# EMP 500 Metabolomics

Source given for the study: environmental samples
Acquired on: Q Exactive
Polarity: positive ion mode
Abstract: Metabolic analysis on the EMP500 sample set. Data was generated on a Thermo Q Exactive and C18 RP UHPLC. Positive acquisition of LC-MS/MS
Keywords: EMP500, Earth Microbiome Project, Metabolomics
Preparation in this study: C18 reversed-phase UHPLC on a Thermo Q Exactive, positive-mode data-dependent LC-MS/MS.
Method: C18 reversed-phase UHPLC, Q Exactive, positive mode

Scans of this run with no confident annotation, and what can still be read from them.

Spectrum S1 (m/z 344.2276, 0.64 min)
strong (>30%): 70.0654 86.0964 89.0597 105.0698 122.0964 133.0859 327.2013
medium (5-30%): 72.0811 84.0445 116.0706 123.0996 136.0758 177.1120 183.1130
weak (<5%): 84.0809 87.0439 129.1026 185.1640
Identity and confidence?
Precursor loses NH3 to 327.2013. Best ion formula, uncertain: C14H34NO8+.

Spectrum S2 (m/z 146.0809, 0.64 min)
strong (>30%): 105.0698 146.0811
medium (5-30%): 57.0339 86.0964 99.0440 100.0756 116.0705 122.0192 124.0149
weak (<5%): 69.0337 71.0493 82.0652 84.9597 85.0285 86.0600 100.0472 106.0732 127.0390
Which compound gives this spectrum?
Precursor loses CH2O to 116.0705, CH2O2 to 100.0756. Best ion formula, uncertain: C6H12NO3+.

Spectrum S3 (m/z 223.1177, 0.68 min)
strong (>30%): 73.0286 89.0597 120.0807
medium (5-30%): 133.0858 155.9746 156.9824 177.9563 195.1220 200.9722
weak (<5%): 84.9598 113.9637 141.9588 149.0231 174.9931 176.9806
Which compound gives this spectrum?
Fragments with one fitting formula: 133.0858 C6H13O3+, 120.0807 C8H10N+, 89.0597 C4H9O2+, 73.0286 C3H5O2+. Often a marker: 133.0858 (polyethylene glycol unit), 120.0807 (phenylalanine immonium), 89.0597 (polyethylene glycol unit); isomers are possible. Formula: undetermined. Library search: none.

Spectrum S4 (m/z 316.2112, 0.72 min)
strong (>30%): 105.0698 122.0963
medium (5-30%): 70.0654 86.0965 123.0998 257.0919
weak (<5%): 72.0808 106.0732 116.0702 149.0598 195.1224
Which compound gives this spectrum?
Tentatively COC(=O)CCC(=O)OCCN1C(C)(C)CC(O)CC1(C)C (C16H29NO5, [M+H]+). This scan alone may not settle the call.
Candidates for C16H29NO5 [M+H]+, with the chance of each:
  COC(=O)CCC(=O)OCCN1C(C)(C)CC(O)CC1(C)C (0.52)
  C=C(CC(=O)OC)OOCCN1C(C)(C)CC(O)CC1(C)C (0.03)
  other (0.45)

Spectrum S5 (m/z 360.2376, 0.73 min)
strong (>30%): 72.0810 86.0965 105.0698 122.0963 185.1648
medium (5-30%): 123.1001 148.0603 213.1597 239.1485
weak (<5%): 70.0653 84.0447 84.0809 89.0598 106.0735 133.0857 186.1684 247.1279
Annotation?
Best ion formula, uncertain: C18H34NO6+.

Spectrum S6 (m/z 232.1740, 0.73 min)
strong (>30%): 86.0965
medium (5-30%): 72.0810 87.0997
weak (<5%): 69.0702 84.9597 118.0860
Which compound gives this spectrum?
[M+H]+ of C11H22N2O3; a weak lead is H-Ile-Val-OH, CCC(C)C(N)C(=O)NC(C(=O)O)C(C)C or something close to it. What was isolated is the M+1 isotope of that ion.

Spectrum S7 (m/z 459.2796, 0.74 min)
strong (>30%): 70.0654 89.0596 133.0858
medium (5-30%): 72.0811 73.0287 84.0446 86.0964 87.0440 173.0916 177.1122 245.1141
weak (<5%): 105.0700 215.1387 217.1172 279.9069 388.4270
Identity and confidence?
Fragments with one fitting formula: 173.0916 C7H13N2O3+, 89.0596 C4H9O2+, 87.0440 C4H7O2+, 86.0964 C5H12N+, 84.0446 C4H6NO+, 73.0287 C3H5O2+, 72.0811 C4H10N+, 70.0654 C4H8N+. Often a marker: 89.0596 (polyethylene glycol unit), 86.0964 (leucine or isoleucine immonium), 70.0654 (proline immonium); isomers are possible. Formula: undetermined. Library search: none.

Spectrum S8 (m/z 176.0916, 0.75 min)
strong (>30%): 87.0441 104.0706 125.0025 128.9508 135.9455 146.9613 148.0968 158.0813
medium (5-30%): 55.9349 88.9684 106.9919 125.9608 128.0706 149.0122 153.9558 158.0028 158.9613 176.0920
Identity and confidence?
Precursor loses H2O to 158.0813, CO to 148.0968. Best ion formula, uncertain: C7H14NO4+. Some main peaks are unassigned, so the spectrum may be mixed.

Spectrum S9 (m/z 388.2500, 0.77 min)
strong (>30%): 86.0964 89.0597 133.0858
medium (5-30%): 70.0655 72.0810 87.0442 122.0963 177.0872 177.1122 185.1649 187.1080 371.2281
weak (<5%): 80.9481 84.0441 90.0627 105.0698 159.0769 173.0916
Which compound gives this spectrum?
Fragments with one fitting formula: 133.0858 C6H13O3+, 122.0963 C8H12N+, 89.0597 C4H9O2+, 87.0442 C4H7O2+, 86.0964 C5H12N+, 72.0810 C4H10N+, 70.0655 C4H8N+. Often a marker: 133.0858 (polyethylene glycol unit), 89.0597 (polyethylene glycol unit), 86.0964 (leucine or isoleucine immonium); isomers are possible. Ranked ion formulas (unconfirmed): C20H38NO4S+ 0.29. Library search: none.

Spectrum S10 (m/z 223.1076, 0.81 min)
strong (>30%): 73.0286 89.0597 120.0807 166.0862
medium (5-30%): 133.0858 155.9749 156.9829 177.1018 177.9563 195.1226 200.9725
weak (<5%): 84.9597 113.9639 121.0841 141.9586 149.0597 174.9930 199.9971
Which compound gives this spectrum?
Precursor loses CH2O2 to 177.1018. [M+H]+ of C11H14N2O3; probably Glycyl-phenylalanine, NCC(=O)NC(Cc1ccccc1)C(=O)O or a near isomer. Likely class: Carboxylic acids and derivatives.
Candidates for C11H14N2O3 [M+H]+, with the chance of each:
  Glycyl-phenylalanine, NCC(=O)NC(Cc1ccccc1)C(=O)O (0.83)
  other (0.17)

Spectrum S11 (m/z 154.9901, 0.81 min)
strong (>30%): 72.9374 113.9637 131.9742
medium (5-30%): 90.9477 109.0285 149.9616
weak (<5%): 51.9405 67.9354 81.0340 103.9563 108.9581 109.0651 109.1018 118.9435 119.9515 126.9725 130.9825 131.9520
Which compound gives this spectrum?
Reads as inorganic or metal-containing ion.

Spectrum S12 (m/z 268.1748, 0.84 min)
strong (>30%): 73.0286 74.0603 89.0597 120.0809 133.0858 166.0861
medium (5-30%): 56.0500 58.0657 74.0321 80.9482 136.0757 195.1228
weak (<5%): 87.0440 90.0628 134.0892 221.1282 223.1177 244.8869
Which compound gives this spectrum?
Ion C11H26NO6+, likely [M+H]+ of C11H25NO6; structure open.
Candidates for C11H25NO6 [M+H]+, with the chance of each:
  NCOCCOCCOCCOCCOCCO (in silico) (0.17)
  other (0.83)

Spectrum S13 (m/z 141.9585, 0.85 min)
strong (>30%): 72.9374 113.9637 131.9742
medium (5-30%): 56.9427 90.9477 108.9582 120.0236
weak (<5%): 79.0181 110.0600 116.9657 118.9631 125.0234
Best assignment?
Reads as inorganic or metal-containing ion.

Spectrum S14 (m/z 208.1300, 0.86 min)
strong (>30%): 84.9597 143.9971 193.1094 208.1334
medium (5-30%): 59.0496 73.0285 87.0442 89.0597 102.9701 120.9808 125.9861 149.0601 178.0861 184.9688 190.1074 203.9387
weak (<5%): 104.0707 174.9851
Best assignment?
Best ion formula, uncertain: C12H18NO2+. Some main peaks are unassigned, so the spectrum may be mixed.

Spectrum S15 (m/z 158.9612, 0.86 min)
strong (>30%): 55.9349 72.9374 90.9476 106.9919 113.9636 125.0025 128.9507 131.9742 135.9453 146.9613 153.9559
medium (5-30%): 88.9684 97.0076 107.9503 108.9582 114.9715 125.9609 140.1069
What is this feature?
Reads as inorganic or metal-containing ion.

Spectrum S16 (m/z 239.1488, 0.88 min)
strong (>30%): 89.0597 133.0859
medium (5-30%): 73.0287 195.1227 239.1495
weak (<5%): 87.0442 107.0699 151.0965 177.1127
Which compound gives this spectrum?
Likely pentaethylene glycol, OCCOCCOCCOCCOCCO (C10H22O6, [M+H]+).
Candidates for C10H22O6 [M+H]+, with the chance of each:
  pentaethylene glycol, OCCOCCOCCOCCOCCO (0.88)
  other (0.12)

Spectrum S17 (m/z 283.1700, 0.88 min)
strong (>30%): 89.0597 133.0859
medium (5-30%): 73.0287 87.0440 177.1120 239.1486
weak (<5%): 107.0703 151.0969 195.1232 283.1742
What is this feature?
Fragments with one fitting formula: 133.0859 C6H13O3+, 89.0597 C4H9O2+, 87.0440 C4H7O2+, 73.0287 C3H5O2+. Often a marker: 133.0859 (polyethylene glycol unit), 89.0597 (polyethylene glycol unit); isomers are possible. Formula: undetermined. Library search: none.

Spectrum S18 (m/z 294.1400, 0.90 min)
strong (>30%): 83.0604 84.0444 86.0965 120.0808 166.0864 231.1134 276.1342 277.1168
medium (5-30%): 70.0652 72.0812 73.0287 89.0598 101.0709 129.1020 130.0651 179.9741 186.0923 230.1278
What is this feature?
Fragments with one fitting formula: 101.0709 C4H9N2O+, 89.0598 C4H9O2+, 86.0965 C5H12N+, 84.0444 C4H6NO+, 83.0604 C4H7N2+, 73.0287 C3H5O2+, 72.0812 C4H10N+, 70.0652 C4H8N+. Often a marker: 86.0965 (leucine or isoleucine immonium), 84.0444 (glutamate or glutamine fragment); isomers are possible. Formula: undetermined. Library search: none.

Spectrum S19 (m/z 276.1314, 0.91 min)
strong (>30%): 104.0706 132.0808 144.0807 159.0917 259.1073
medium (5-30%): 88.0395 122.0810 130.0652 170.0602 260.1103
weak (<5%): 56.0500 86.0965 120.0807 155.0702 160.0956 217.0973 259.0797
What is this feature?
Ion C14H18N3O3+, likely [M+H]+ of C14H17N3O3; structure open.
Candidates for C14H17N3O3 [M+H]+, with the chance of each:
  tryptophylalanine, CC(NC(=O)C(N)Cc1c[nH]c2ccccc12)C(=O)O (0.30)
  other (0.70)

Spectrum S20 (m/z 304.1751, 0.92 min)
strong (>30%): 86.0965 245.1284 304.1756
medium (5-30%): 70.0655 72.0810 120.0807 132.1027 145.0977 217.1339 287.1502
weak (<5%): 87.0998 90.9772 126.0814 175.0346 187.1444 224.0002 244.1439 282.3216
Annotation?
[M+H]+ of C15H21N5O2; a weak lead is N=C(N)NCCCC1NC(=O)C(Cc2ccccc2)NC1=O or something close to it. This scan alone may not settle the call.
Candidates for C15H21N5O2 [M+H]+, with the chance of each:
  N=C(N)NCCCC1NC(=O)C(Cc2ccccc2)NC1=O (0.56)
  other (0.44)

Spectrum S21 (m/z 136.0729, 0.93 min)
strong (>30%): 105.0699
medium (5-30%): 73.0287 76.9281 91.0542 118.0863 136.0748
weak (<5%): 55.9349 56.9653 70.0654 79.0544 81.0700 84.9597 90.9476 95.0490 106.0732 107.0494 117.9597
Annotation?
Formula: undetermined. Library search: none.

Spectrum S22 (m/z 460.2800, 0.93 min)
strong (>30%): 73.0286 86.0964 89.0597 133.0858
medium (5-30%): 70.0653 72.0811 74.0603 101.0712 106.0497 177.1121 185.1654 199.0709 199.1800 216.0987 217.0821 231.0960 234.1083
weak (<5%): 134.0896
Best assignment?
Fragments with one fitting formula: 106.0497 C3H8NO3+, 101.0712 C4H9N2O+, 89.0597 C4H9O2+, 86.0964 C5H12N+, 74.0603 C3H8NO+, 73.0286 C3H5O2+, 72.0811 C4H10N+, 70.0653 C4H8N+. Often a marker: 89.0597 (polyethylene glycol unit), 86.0964 (leucine or isoleucine immonium), 70.0653 (proline immonium); isomers are possible. Ranked ion formulas (unconfirmed): C25H38N3O5+ 0.36. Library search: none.

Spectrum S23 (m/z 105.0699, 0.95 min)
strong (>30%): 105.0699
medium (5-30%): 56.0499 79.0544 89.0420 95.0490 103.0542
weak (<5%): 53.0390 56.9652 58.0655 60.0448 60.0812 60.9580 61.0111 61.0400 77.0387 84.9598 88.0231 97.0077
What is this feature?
Composition C8H9+; not identified further. May be an in-source fragment.

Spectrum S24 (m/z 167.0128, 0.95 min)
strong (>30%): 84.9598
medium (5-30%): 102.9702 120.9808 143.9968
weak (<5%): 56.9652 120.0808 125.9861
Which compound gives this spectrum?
Reads as inorganic or metal-containing ion.

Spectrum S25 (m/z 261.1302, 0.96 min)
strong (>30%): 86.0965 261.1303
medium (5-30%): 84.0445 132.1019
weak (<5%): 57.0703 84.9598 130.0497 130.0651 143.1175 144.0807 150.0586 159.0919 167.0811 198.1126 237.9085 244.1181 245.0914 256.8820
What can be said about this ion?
Formula: undetermined. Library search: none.
